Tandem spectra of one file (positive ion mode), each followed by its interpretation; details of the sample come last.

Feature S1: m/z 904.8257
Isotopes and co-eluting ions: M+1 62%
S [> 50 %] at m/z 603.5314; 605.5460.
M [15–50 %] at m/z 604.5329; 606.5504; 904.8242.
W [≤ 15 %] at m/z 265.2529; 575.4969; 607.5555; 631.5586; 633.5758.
Composition C57H110NO6+; not identified further. This scan alone may not settle the call. tR 9.6 min. Collision energy 20.

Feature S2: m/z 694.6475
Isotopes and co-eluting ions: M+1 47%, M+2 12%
S [> 50 %] at m/z 397.3811 [C29H49+].
M [15–50 %] at m/z 398.3849.
W [≤ 15 %] at m/z 135.1200; 147.1182; 161.1343; 175.1496; 189.1631 [C14H21+]; 243.2104 [C18H27+]; 257.2265; 275.2484.
[M+NH4]+ of C47H80O2; probably SE 29:1/18:2, CCCCCC=CC=CCCCCCCCCC(=O)OC1CCC2(C)C(=CCC3C2CCC2(C)C(C(C)CCC(CC)C(C)C)CCC32)C1 or a near isomer. Likely class: Steroids and steroid derivatives. This scan alone may not settle the call. Estimated probability 0.72. tR 9.6 min. Collision energy 20.
Chance of each structure for C47H80O2 [M+NH4]+: SE 29:1/18:2, CCCCCC=CCC=CCCCCCCCC(=O)OC1CCC2(C)C(=CCC3C2CCC2(C)C(C(C)CCC(CC)C(C)C)CCC32)C1: 0.28; CCCCCCC=CC=CCCCCCCCC(=O)OC1CCC2(C)C(=CCC3C2CCC2(C)C(C(C)CCC(CC)C(C)C)CCC32)C1: 0.15; CC=C(CCC(C)C1CCC2C3CC=C4CC(OC(=O)CCCCCCCC=CCCCCCCCC)CCC4(C)C3CCC12C)C(C)C: 0.05; CCCCCCCCCC=CC=CCCCCCC(=O)OC1CCC2(C)C(=CCC3C2CCC2(C)C(C(C)CCC(C)C(C)C)CCC32)C1: 0.03; other: 0.49

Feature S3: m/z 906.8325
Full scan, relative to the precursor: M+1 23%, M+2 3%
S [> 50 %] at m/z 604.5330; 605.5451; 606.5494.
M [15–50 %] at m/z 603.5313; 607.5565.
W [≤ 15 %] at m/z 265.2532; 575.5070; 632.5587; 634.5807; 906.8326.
Ion formula probably C57H110NO6+. What was isolated is the M+2 isotope of that ion. Estimated probability 0.85. tR 9.6 min. Collision energy 20.

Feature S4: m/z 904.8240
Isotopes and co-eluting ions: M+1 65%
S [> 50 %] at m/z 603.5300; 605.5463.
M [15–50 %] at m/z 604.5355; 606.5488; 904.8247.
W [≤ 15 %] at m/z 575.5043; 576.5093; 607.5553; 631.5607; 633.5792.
Composition C57H110NO6+; not identified further. This scan alone may not settle the call. tR 9.6 min. Collision energy 20.

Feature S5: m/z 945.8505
S [> 50 %] at m/z 603.5234 [C38H69NO4+•]; 605.5437 [C34H73N2O6+].
M [15–50 %] at m/z 154.1270; 163.1483 [C12H19+]; 605.5004 [C37H67NO5+•]; 633.5440 [C40H73O5+]; 645.5802; 646.5494 [C41H74O5+•]; 727.5988; 945.8582 [precursor].
Ion formula probably C59H113N2O6+. This ion alone may not settle the call. Estimated probability 0.64. tR 9.6 min. Collision energy 20.

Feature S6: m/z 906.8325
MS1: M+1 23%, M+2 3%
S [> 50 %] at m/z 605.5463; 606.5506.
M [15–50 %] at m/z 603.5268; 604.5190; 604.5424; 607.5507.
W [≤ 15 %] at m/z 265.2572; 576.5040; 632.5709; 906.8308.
Ion formula probably C57H110NO6+. What was isolated is the M+2 isotope of that ion. tR 9.6 min. Collision energy 20.

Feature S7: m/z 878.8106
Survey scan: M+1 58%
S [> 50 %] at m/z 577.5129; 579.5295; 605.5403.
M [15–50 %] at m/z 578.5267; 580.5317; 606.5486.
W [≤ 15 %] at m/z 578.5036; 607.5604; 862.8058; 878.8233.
Composition C55H108NO6+; not identified further. This scan alone may not settle the call. tR 9.6 min. Collision energy 20.

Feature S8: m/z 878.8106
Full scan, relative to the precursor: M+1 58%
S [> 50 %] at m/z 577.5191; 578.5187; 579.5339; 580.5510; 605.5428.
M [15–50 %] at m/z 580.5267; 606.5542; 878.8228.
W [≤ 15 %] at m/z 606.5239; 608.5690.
Composition C55H108NO6+; not identified further. This scan alone may not settle the call. tR 9.6 min. Collision energy 20.

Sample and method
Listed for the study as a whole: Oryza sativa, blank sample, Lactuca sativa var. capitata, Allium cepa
MS platform: Waters Xevo G2 Q-Tof
Run details: organism: Persea americana; tissue: pericarp
Project: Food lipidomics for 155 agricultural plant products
